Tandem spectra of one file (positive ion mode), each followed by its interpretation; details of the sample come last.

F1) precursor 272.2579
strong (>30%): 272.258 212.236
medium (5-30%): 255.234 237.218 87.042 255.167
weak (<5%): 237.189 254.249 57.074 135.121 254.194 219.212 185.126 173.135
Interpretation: Mass differences fit C2H4O2 to 212.236. The ion is C16H34NO2+. A better scan would help confirm this. Observed at 79 s.

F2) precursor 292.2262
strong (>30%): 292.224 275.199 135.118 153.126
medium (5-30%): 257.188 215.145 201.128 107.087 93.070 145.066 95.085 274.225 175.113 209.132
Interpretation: Mass differences fit NH3 to 275.199. By mass alone: 135.118 C10H15+, 95.085 C7H11+, 93.070 C7H9+. Tentative formulas, best first: C18H30NO2+ (51% of fragment height). The first would be C18H29NO2 as [M+H]+. Observed at 80 s.

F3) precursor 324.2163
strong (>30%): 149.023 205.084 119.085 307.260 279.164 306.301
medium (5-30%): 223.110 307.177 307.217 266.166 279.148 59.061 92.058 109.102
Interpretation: By mass alone: 119.085 C9H11+, 109.102 C8H13+, 59.061 C2H7N2+. Tentative formulas, best first: C18H30NO4+ (37% of fragment height). Observed at 80 s.

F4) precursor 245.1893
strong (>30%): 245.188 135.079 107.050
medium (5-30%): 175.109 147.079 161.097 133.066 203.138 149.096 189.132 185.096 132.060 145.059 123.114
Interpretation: Best ion formula, uncertain: C17H25O+. The call may need more than this one scan. (p = 0.68). Observed at 82 s.

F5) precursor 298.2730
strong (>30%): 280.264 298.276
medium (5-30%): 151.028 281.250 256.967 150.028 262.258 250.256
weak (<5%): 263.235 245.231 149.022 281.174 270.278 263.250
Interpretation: Mass differences fit H2O to 280.264. C18H36NO2+; most likely C18H35NO2 as [M+H]+. No structure assigned. (p = 0.92). Observed at 82 s.

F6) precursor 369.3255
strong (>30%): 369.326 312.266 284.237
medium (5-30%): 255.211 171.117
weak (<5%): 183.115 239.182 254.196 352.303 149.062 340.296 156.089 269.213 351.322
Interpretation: C25H41N2+; most likely C25H40N2 as [M+H]+. No structure assigned. (p = 0.89). Observed at 82 s.

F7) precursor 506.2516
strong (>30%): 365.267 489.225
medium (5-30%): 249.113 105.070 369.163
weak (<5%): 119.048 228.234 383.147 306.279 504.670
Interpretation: Mass differences fit NH3 to 489.225. By mass alone: 105.070 C8H9+. Tentative formulas, best first: C22H40N3O8S+ (97% of fragment height). Observed at 86 s.

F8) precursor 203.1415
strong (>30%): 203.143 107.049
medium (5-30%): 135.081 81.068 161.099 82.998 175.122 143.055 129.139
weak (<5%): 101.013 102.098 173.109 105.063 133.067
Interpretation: The ion is C14H19O+. A better scan would help confirm this. Observed at 87 s.

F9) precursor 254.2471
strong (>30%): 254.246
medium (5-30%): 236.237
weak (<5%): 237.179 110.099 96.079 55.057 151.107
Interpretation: Mass differences fit H2O to 236.237. The ion is C16H32NO+. Observed at 87 s.

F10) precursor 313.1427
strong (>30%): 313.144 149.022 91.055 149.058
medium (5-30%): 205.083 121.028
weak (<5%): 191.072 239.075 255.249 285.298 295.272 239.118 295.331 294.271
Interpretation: The ion is C19H21O4+. A better scan would help confirm this. (p = 0.97). Observed at 87 s.

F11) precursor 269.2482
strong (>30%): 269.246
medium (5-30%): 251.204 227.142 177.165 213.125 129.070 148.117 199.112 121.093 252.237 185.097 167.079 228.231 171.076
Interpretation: Best ion formula, uncertain: C17H33O2+. A better scan would help confirm this. Observed at 90 s.

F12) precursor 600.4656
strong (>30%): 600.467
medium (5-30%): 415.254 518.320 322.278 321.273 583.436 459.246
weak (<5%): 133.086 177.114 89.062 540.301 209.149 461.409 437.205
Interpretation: The ion is C30H66NO10+. A better scan would help confirm this. Observed at 91 s.

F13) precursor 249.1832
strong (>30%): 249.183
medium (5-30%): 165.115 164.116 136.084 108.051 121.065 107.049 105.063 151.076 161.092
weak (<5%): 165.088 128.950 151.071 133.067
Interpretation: Best ion formula, uncertain: C16H25O2+. A better scan would help confirm this. Observed at 92 s.

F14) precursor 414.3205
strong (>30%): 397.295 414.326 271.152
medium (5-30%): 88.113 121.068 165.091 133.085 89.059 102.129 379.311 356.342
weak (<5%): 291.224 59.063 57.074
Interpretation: Mass differences fit NH3 to 397.295. By mass alone: 89.059 C4H9O2+, 88.113 C5H14N+. Tentative formulas, best first: C23H44NO5+ (60% of fragment height). Observed at 92 s.

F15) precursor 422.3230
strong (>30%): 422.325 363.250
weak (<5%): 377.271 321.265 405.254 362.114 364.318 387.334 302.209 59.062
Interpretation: Mass differences fit C3H9N to 363.250. Tentatively the lipid CAR 16:0 (C23H45NO4, [M+Na]+). (p = 0.66). Observed at 92 s.

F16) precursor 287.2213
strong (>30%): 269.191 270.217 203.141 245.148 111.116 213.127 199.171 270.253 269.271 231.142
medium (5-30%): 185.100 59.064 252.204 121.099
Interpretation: Best ion formula, uncertain: C16H31O4+. Observed at 97 s.

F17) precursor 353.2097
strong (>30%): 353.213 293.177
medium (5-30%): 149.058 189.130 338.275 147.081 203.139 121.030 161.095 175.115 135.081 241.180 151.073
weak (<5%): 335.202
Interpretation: Best ion formula, uncertain: C23H29O3+. A better scan would help confirm this. Observed at 100 s.

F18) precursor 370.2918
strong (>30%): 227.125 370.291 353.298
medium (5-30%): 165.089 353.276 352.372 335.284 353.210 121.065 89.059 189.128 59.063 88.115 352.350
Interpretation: By mass alone: 121.065 C8H9O+, 89.059 C4H9O2+. Observed at 100 s.

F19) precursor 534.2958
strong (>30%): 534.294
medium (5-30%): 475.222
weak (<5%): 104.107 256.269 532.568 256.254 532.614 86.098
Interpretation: Mass differences fit C3H9N to 475.222. C24H50KNO7P+; most likely C24H50NO7P as [M+K]+. No structure assigned. (p = 0.83). Observed at 101 s.

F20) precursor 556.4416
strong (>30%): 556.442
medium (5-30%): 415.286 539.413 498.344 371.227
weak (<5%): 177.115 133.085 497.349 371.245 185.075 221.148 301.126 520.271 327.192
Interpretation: The ion is C28H62NO9+. A better scan would help confirm this. Observed at 102 s.

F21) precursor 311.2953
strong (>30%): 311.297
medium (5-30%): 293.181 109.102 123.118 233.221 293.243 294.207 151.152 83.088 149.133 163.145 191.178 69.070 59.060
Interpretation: Best ion formula, uncertain: C20H39O2+. Observed at 102 s.

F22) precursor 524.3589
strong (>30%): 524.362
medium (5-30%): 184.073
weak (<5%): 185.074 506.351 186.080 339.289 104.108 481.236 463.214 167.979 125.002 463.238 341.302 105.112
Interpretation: Mass differences fit H2O to 506.351. Best ion formula, uncertain: C26H53NO7P+. The selected precursor is its M+2 isotope peak. (p = 0.72). Observed at 103 s.

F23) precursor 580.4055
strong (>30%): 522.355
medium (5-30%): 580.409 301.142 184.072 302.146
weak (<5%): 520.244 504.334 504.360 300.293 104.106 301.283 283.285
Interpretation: Unknown. Observed at 104 s.

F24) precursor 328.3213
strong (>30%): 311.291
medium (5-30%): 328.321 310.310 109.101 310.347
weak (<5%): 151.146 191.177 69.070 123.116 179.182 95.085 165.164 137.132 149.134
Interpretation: Best ion formula, uncertain: C20H42NO2+. Another ion of the same compound would help confirm this. Observed at 110 s.

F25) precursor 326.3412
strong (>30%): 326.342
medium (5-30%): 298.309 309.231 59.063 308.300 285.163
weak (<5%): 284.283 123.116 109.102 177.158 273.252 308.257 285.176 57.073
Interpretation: Mass differences fit C2H4 to 298.309. Best ion formula, uncertain: C21H44NO+. Observed at 113 s.

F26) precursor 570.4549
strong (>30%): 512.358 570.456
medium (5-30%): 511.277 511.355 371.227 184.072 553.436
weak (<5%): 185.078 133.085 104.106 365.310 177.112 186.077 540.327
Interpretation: C29H64NO9+; most likely C29H60O9 as [M+NH4]+. No structure assigned. Observed at 114 s.

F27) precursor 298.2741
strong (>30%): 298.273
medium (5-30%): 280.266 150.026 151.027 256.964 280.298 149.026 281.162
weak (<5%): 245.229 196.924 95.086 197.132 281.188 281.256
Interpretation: C18H36NO2+; most likely C18H35NO2 as [M+H]+. No structure assigned. Observed at 115 s.

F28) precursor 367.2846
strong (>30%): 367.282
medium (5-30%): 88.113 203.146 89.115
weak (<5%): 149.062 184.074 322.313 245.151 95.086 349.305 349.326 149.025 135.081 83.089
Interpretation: By mass alone: 95.086 C7H11+. Observed at 115 s.

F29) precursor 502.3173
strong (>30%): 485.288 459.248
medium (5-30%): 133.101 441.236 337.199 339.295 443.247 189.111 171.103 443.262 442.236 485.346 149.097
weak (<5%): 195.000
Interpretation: Mass differences fit C3H9N to 443.247. By mass alone: 149.097 C10H13O+, 133.101 C10H13+. Observed at 116 s.

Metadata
Organism or sample type: Mus musculus
Sample metadata: strain: C57BL/6; material: dorsal root ganglia; time: 16 weeks of age; treatment: high-fat diet plus streptozotocin
Study: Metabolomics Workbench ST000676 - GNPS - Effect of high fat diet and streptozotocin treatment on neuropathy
